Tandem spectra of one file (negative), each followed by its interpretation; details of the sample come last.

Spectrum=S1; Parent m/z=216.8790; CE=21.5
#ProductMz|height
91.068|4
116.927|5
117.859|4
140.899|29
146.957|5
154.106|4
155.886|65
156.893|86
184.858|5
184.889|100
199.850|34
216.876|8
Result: Likely inorganic or metal-containing ion. Estimated probability 0.80. Observed at 20.8 min.

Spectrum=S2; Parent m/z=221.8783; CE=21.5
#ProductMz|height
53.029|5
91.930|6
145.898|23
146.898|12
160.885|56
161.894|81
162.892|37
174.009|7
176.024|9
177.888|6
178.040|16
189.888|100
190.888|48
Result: Likely inorganic or metal-containing ion. Estimated probability 0.80. Observed at 20.8 min.

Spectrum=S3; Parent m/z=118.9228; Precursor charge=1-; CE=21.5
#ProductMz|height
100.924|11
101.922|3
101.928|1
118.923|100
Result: Likely inorganic or metal-containing ion. Estimated probability 0.80. The spectrum may be mixed. Observed at 20.7 min.

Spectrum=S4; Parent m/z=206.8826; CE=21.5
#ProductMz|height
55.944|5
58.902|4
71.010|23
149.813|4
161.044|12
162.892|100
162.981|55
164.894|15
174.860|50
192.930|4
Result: Likely inorganic or metal-containing ion. Estimated probability 0.80. The spectrum may be mixed. Observed at 20.8 min.

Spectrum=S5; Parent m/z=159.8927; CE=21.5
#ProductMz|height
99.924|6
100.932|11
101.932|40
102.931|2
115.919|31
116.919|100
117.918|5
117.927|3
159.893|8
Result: Likely inorganic or metal-containing ion. Estimated probability 0.80. The spectrum may be mixed. Observed at 20.7 min.

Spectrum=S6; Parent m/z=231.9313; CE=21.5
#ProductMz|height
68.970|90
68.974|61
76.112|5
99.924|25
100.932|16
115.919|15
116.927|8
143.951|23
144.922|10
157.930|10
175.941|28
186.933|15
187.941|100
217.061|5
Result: Likely inorganic or metal-containing ion. Estimated probability 0.80. Observed at 20.8 min.

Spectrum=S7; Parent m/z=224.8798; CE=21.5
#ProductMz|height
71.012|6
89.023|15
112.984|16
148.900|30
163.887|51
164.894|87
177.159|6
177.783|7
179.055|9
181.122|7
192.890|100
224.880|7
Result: Likely inorganic or metal-containing ion. Estimated probability 0.80. Observed at 20.8 min.

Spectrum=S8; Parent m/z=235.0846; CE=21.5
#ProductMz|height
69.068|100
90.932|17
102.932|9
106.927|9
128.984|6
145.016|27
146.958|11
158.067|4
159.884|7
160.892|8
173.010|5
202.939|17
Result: Likely inorganic or metal-containing ion. A better scan would help confirm this. Estimated probability 0.78. Observed at 20.7 min.

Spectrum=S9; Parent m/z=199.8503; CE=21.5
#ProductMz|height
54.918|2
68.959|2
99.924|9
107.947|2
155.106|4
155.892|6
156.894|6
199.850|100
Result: Likely inorganic or metal-containing ion. Estimated probability 0.80. Observed at 20.8 min.

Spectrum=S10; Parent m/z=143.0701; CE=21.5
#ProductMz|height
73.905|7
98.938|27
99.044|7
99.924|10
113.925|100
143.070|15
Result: Likely inorganic or metal-containing ion. Estimated probability 0.80. The spectrum may be mixed. Observed at 20.8 min.

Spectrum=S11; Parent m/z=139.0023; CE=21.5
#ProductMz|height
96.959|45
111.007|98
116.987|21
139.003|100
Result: Likely inorganic or metal-containing ion. A better scan would help confirm this. Estimated probability 0.78. Observed at 20.8 min.

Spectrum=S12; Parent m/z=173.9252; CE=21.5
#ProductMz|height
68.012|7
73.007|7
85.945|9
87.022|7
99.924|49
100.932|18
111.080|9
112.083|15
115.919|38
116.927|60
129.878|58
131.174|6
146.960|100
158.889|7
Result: Likely inorganic or metal-containing ion. Estimated probability 0.80. Observed at 20.8 min.

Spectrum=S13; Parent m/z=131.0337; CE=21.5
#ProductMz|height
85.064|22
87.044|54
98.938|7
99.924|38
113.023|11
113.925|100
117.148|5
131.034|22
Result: Precursor loses CO2 to 87.044. The spectrum may be mixed. Observed at 20.8 min.

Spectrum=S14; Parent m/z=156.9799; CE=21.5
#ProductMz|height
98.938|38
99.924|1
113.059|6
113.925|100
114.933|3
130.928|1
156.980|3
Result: Likely inorganic or metal-containing ion. Estimated probability 0.80. Observed at 20.7 min.

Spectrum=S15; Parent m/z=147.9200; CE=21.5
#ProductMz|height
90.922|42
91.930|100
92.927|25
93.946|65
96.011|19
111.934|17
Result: Likely inorganic or metal-containing ion. Estimated probability 0.80. Observed at 20.8 min.

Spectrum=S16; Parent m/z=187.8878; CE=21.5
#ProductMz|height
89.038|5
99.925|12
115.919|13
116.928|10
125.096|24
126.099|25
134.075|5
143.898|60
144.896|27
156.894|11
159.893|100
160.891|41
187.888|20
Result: Likely inorganic or metal-containing ion. Estimated probability 0.80. Observed at 20.7 min.

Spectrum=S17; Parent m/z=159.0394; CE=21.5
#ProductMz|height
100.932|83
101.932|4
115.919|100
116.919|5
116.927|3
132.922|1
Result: Likely inorganic or metal-containing ion. Estimated probability 0.80. The spectrum may be mixed. Observed at 20.7 min.

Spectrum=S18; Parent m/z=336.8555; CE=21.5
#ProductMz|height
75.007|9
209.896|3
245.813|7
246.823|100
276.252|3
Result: Likely inorganic or metal-containing ion. Estimated probability 0.80. Observed at 20.8 min.

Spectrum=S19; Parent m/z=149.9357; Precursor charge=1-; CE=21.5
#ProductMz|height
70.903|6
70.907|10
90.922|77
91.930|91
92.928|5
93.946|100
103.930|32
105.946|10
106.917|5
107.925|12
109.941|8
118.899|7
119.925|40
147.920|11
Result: Likely inorganic or metal-containing ion. Estimated probability 0.80. Observed at 20.8 min.

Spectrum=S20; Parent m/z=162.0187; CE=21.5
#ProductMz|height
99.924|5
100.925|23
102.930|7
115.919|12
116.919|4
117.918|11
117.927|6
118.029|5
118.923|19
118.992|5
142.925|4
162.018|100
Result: Likely inorganic or metal-containing ion. Estimated probability 0.80. The spectrum may be mixed. Observed at 20.8 min.

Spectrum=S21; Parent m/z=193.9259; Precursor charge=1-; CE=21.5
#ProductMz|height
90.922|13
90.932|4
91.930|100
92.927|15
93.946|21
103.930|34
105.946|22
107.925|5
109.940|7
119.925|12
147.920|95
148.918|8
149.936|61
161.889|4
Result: Likely inorganic or metal-containing ion. Estimated probability 0.80. Observed at 20.7 min.

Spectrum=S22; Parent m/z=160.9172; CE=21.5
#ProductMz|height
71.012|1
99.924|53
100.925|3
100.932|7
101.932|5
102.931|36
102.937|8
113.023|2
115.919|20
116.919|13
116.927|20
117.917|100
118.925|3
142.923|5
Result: Likely inorganic or metal-containing ion. Estimated probability 0.80. The spectrum may be mixed. Observed at 20.8 min.

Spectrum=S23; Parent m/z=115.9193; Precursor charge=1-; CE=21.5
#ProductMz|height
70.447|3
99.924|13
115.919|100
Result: Likely inorganic or metal-containing ion. A better scan would help confirm this. Estimated probability 0.78. Observed at 20.8 min.

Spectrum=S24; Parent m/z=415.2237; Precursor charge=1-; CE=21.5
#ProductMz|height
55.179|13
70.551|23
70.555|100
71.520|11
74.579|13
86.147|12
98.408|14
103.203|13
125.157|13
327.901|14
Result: Tentative composition C23H31N2O5-. A better scan would help confirm this. Much of the strong signal is not assigned to this ion. Observed at 20.8 min.

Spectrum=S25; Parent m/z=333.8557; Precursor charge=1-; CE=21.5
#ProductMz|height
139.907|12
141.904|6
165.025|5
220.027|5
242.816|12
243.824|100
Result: Likely inorganic or metal-containing ion. A better scan would help confirm this. Estimated probability 0.78. Observed at 20.8 min.

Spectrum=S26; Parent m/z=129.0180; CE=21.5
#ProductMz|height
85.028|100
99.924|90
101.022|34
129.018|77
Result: Likely inorganic or metal-containing ion. A better scan would help confirm this. Estimated probability 0.78. The spectrum may be mixed. Observed at 20.8 min.

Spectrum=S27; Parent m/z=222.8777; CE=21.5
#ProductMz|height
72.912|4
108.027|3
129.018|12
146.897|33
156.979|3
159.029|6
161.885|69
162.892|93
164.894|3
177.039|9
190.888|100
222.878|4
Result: Likely inorganic or metal-containing ion. Estimated probability 0.80. Observed at 20.7 min.

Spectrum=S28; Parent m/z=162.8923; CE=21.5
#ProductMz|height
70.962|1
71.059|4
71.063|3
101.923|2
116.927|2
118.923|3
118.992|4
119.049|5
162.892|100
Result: Likely inorganic or metal-containing ion. A better scan would help confirm this. Estimated probability 0.78. Observed at 20.8 min.

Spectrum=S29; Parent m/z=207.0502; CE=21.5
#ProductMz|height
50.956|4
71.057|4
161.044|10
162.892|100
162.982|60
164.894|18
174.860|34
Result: Likely inorganic or metal-containing ion. Estimated probability 0.80. The spectrum may be mixed. Observed at 20.9 min.

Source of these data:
Organism: Solanum lycopersicum
MS platform: Thermo Q Exactive Plus Orbitrap
Run details: material: roots; extract: isopropanol/chloroform/methanol lipid extraction; strain: Moneymaker; method: C30 reversed phase, negative mode; treatment: hypoxia (48 h waterlogging); chromatography: Reversed phase; Thermo Accucore C30 (150 x 2.1mm,2.6um)
Dataset: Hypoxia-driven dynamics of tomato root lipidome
